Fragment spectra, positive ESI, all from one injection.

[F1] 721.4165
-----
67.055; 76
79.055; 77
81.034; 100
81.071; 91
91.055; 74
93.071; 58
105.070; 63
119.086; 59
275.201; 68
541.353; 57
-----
Best ion formula, uncertain: C39H61O12+. Confidence 0.81. Energy setting: 27.5.
Peak assignments: m/z 67.055 C5H7+; m/z 79.055 C6H7+; m/z 81.034 C5H5O+; m/z 81.071 C6H9+; m/z 91.055 C7H7+; m/z 93.071 C7H9+; m/z 105.070 C8H9+; m/z 119.086 C9H11+; m/z 275.201 C18H27O2+; m/z 541.353 C33H49O6+

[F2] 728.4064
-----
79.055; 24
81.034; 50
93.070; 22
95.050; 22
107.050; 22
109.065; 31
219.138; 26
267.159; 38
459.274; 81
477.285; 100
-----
Low-mass fragments fit 109.065 C7H9O+, 107.050 C7H7O+, 95.050 C6H7O+, 93.070 C7H9+, 81.034 C5H5O+, 79.055 C6H7+. Energy setting: 27.5.

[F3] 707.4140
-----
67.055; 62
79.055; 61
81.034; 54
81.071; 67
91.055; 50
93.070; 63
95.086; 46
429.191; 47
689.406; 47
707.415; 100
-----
Neutral losses: H2O to 689.406. Low-mass fragments fit 95.086 C7H11+, 93.070 C7H9+, 91.055 C7H7+, 81.071 C6H9+, 81.034 C5H5O+, 79.055 C6H7+. Often a marker: 91.055 (benzyl or tropylium); isomers are possible. Energy setting: 27.5.

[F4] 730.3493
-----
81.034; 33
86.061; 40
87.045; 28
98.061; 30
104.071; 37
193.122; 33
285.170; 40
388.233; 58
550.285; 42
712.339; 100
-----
Formula candidates: C31H56NO18+ (92% of fragment height). If right, neutral C31H55NO18, [M+H]+. Under C31H56NO18+: fragment formulas: 712.339 C31H54NO17+, 388.233 C19H34NO7+, 285.170 C15H25O5+, 193.122 C12H17O2+, 104.071 C4H10NO2+, 98.061 C5H8NO+, 87.045 C4H7O2+, 86.061 C4H8NO+, 81.034 C5H5O+. Energy setting: 27.5.

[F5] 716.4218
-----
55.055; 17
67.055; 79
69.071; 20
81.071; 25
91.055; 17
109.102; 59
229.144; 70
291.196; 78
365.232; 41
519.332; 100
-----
Best ion formula, uncertain: C36H62NO13+. Confidence 0.63. Energy setting: 27.5.
Peak assignments: m/z 55.055 C4H7+; m/z 67.055 C5H7+; m/z 69.071 C5H9+; m/z 81.071 C6H9+; m/z 91.055 C7H7+; m/z 109.102 C8H13+; m/z 229.144 C12H21O4+; m/z 291.196 C18H27O3+; m/z 365.232 C21H33O5+; m/z 519.332 C30H47O7+

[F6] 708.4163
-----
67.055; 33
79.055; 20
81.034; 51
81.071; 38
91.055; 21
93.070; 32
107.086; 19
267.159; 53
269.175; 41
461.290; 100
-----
Best ion formula, uncertain: C34H62NO14+. Confidence 0.77. Energy setting: 27.5.
Peak assignments: m/z 67.055 C5H7+; m/z 79.055 C6H7+; m/z 81.034 C5H5O+; m/z 81.071 C6H9+; m/z 91.055 C7H7+; m/z 93.070 C7H9+; m/z 107.086 C8H11+; m/z 267.159 C15H23O4+; m/z 269.175 C15H25O4+

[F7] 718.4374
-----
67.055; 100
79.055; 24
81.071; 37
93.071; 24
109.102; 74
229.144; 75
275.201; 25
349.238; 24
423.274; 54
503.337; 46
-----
Ion C36H64NO13+, likely [M+NH4]+ of C36H60O13; structure open. Confidence 0.77. Energy setting: 27.5.
Peak assignments: m/z 67.055 C5H7+; m/z 79.055 C6H7+; m/z 81.071 C6H9+; m/z 93.071 C7H9+; m/z 109.102 C8H13+; m/z 229.144 C12H21O4+; m/z 275.201 C18H27O2+; m/z 349.238 C21H33O4+; m/z 423.274 C24H39O6+

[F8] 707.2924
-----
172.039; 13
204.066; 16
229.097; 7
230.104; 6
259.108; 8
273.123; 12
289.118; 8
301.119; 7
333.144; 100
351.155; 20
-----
Formula candidates: C37H47N4O6S2+ (100% of fragment height). Energy setting: 27.5.

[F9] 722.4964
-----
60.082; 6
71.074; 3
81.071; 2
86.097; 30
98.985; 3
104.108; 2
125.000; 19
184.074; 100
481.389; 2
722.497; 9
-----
A weak lead: PC 29:1;O2, C37H72NO10P, [M+H]+. Confidence 0.52. Energy setting: 27.5.
Peak assignments: m/z 60.082 C3H10N+; m/z 86.097 C5H12N+; m/z 125.000 C2H6O4P+; m/z 184.074 C5H15NO4P+; m/z 722.497 precursor

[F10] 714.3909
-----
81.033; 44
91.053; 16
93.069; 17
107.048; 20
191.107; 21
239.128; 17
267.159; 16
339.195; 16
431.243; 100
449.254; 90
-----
No confident match or formula. Energy setting: 27.5.

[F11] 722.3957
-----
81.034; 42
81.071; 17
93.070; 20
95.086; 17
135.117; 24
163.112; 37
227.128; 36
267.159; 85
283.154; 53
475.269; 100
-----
Best ion formula, uncertain: C34H60NO15+. Confidence 0.63. Energy setting: 27.5.
Peak assignments: m/z 81.034 C5H5O+; m/z 81.071 C6H9+; m/z 93.070 C7H9+; m/z 95.086 C7H11+; m/z 135.117 C10H15+; m/z 163.112 C11H15O+; m/z 227.128 C12H19O4+; m/z 267.159 C15H23O4+; m/z 283.154 C15H23O5+

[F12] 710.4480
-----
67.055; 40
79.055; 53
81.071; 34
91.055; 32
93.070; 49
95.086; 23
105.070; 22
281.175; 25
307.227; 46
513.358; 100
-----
Ion C38H64NO11+, likely [M+NH4]+ of C38H60O11; structure open. Confidence 0.76. Energy setting: 27.5.
Peak assignments: m/z 67.055 C5H7+; m/z 79.055 C6H7+; m/z 81.071 C6H9+; m/z 91.055 C7H7+; m/z 93.070 C7H9+; m/z 95.086 C7H11+; m/z 105.070 C8H9+; m/z 281.175 C16H25O4+; m/z 307.227 C19H31O3+; m/z 513.358 C32H49O5+

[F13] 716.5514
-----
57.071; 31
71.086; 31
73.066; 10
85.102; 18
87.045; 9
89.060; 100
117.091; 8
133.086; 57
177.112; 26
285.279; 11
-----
Tentatively CCCCCCCCCCCCCCOCCOCCOCCOCCOCCOCCOCCOCCOCCOCCOCCO or a related isomer (C36H74O12, [M+NH4]+). Likely class: Organooxygen compounds. Confidence 0.55. Energy setting: 27.5.
Peak assignments: m/z 57.071 C4H9+; m/z 71.086 C5H11+; m/z 73.066 C4H9O+; m/z 85.102 C6H13+; m/z 87.045 C4H7O2+; m/z 89.060 C4H9O2+; m/z 117.091 C6H13O2+; m/z 133.086 C6H13O3+; m/z 177.112 C8H17O4+; m/z 285.279 C18H37O2+
Ranked candidates for C36H74O12 [M+NH4]+: CCCCCCCCCCCCCCOCCOCCOCCOCCOCCOCCOCCOCCOCCOCCOCCO, p=0.55; none of these, p=0.45

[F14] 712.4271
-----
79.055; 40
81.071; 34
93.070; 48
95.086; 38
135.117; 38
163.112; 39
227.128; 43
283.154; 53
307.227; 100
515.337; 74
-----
Ion C37H62NO12+, likely [M+NH4]+ of C37H58O12; structure open. Confidence 0.85. Energy setting: 27.5.
Peak assignments: m/z 79.055 C6H7+; m/z 81.071 C6H9+; m/z 93.070 C7H9+; m/z 95.086 C7H11+; m/z 135.117 C10H15+; m/z 163.112 C11H15O+; m/z 227.128 C12H19O4+; m/z 283.154 C15H23O5+; m/z 307.227 C19H31O3+; m/z 515.337 C31H47O6+

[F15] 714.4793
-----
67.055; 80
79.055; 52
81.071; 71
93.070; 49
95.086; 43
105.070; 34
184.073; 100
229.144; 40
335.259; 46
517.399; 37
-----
Low-mass fragments fit 105.070 C8H9+, 95.086 C7H11+, 93.070 C7H9+, 81.071 C6H9+. Energy setting: 27.5.

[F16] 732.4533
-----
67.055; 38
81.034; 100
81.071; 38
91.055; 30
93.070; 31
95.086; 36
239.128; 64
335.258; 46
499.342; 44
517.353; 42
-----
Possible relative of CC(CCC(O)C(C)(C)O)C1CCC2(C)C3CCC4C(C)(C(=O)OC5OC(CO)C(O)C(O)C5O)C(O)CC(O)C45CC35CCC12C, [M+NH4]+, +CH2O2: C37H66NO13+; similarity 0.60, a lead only. Low-mass fragments fit 95.086 C7H11+, 93.070 C7H9+, 91.055 C7H7+, 81.071 C6H9+, 81.034 C5H5O+. Often a marker: 91.055 (benzyl or tropylium); isomers are possible. Energy setting: 27.5.

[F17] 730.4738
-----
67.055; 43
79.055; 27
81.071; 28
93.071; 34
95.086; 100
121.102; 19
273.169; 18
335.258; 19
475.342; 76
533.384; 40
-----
Ion C38H68NO12+, likely [M+NH4]+ of C38H64O12; structure open. Confidence 0.72. Energy setting: 27.5.
Peak assignments: m/z 67.055 C5H7+; m/z 79.055 C6H7+; m/z 81.071 C6H9+; m/z 93.071 C7H9+; m/z 95.086 C7H11+; m/z 121.102 C9H13+; m/z 335.258 C21H35O3+; m/z 475.342 C29H47O5+; m/z 533.384 C32H53O6+

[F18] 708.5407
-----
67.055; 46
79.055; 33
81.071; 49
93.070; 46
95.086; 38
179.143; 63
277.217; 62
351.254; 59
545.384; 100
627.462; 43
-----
Formula candidates: C41H74NO8+ (78% of fragment height). If right, neutral C41H73NO8, [M+H]+. Under C41H74NO8+: main product ions: 627.462 C39H63O6+, 351.254 C21H35O4+, 277.217 C18H29O2+, 179.143 C12H19O+, 95.086 C7H11+, 93.070 C7H9+, 81.071 C6H9+, 79.055 C6H7+, 67.055 C5H7+. Energy setting: 27.5.

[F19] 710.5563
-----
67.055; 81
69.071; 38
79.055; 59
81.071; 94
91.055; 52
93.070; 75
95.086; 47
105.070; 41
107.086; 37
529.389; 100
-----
Low-mass fragments fit 107.086 C8H11+, 105.070 C8H9+, 95.086 C7H11+, 93.070 C7H9+, 91.055 C7H7+, 81.071 C6H9+, 79.055 C6H7+. Often a marker: 91.055 (benzyl or tropylium); isomers are possible. Energy setting: 27.5.

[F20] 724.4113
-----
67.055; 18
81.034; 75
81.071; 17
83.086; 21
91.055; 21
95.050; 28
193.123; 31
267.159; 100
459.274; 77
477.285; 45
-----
Low-mass fragments fit 95.050 C6H7O+, 91.055 C7H7+, 83.086 C6H11+, 81.071 C6H9+, 81.034 C5H5O+. Often a marker: 91.055 (benzyl or tropylium); isomers are possible. Energy setting: 27.5.

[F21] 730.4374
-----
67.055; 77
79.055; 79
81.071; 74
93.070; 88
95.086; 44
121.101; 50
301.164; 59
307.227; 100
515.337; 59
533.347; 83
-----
Ion C37H64NO13+, likely [M+NH4]+ of C37H60O13; structure open. Confidence 0.82. Energy setting: 27.5.
Peak assignments: m/z 67.055 C5H7+; m/z 79.055 C6H7+; m/z 81.071 C6H9+; m/z 93.070 C7H9+; m/z 95.086 C7H11+; m/z 121.101 C9H13+; m/z 301.164 C15H25O6+; m/z 307.227 C19H31O3+; m/z 533.347 C31H49O7+

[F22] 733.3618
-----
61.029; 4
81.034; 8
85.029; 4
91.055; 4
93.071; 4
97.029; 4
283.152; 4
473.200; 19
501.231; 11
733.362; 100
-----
Low-mass fragments fit 97.029 C5H5O2+, 93.071 C7H9+, 91.055 C7H7+, 85.029 C4H5O2+, 81.034 C5H5O+. Often a marker: 91.055 (benzyl or tropylium); isomers are possible. Energy setting: 27.5.

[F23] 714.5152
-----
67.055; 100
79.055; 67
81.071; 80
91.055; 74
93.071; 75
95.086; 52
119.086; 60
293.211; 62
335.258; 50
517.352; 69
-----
Low-mass fragments fit 119.086 C9H11+, 95.086 C7H11+, 93.071 C7H9+, 91.055 C7H7+, 81.071 C6H9+, 79.055 C6H7+. Often a marker: 91.055 (benzyl or tropylium); isomers are possible. Energy setting: 27.5.

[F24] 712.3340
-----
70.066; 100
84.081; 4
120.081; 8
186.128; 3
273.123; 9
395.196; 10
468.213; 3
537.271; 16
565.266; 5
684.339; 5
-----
Best ion formula, uncertain: C39H46N5O8+. Confidence 0.79. Energy setting: 27.5.
Peak assignments: m/z 70.066 C4H8N+; m/z 120.081 C8H10N+; m/z 273.123 C15H17N2O3+; m/z 537.271 C29H37N4O6+; m/z 565.266 C30H37N4O7+; m/z 684.339 C38H46N5O7+

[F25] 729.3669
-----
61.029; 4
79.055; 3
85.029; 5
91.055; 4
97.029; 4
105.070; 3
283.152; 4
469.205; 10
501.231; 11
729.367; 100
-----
Best ion formula, uncertain: C34H58NaO15+. Confidence 0.77. Energy setting: 27.5.
Peak assignments: m/z 61.029 C2H5O2+; m/z 79.055 C6H7+; m/z 85.029 C4H5O2+; m/z 91.055 C7H7+; m/z 97.029 C5H5O2+; m/z 105.070 C8H9+; m/z 283.152 C13H24NaO5+; m/z 469.205 C21H34NaO10+; m/z 501.231 C22H38NaO11+; m/z 729.367 precursor

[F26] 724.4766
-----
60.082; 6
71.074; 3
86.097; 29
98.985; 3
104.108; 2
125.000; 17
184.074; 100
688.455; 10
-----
Formula candidates: C36H71NO11P+ (86% of fragment height); C41H67NNaO8+ (86% of fragment height). Under C36H71NO11P+: main product ions: 688.455 C36H67NO9P+, 184.074 C5H15NO4P+, 125.000 C2H6O4P+, 86.097 C5H12N+, 60.082 C3H10N+. Energy setting: 27.5.

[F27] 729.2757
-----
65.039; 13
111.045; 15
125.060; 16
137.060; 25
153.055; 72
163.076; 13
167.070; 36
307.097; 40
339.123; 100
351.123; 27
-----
Best ion formula, uncertain: C37H45O15+. Confidence 0.83. Energy setting: 27.5.
Peak assignments: m/z 65.039 C5H5+; m/z 111.045 C6H7O2+; m/z 125.060 C7H9O2+; m/z 137.060 C8H9O2+; m/z 153.055 C8H9O3+; m/z 163.076 C10H11O2+; m/z 167.070 C9H11O3+; m/z 307.097 C19H15O4+; m/z 339.123 C20H19O5+; m/z 351.123 C21H19O5+

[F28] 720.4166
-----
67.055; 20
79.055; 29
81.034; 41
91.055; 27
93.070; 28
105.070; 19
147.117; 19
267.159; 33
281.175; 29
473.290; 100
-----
Best ion formula, uncertain: C35H62NO14+. Confidence 0.81. Energy setting: 27.5.
Peak assignments: m/z 67.055 C5H7+; m/z 79.055 C6H7+; m/z 81.034 C5H5O+; m/z 91.055 C7H7+; m/z 93.070 C7H9+; m/z 105.070 C8H9+; m/z 147.117 C11H15+; m/z 267.159 C15H23O4+; m/z 281.175 C16H25O4+

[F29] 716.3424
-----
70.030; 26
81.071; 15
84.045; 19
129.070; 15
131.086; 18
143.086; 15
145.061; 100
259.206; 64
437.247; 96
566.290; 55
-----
Low-mass fragments fit 145.061 C5H9N2O3+, 143.086 C11H11+, 131.086 C10H11+, 129.070 C10H9+, 84.045 C4H6NO+, 81.071 C6H9+. Often a marker: 84.045 (glutamate or glutamine fragment); isomers are possible. Energy setting: 27.5.

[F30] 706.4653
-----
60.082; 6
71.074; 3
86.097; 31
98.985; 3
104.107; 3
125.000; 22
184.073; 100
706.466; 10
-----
The ion is C36H69NO10P+. Likely class: Glycerophospholipids. Confidence 0.98. Energy setting: 27.5.
Peak assignments: m/z 60.082 C3H10N+; m/z 86.097 C5H12N+; m/z 125.000 C2H6O4P+; m/z 184.073 C5H15NO4P+; m/z 706.466 precursor

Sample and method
Source given for the study: Solanum nigrum
Instrument: Q Exactive
Title: Reference metabolome of Solanum nigrum, several tissues, redundant spectra removed
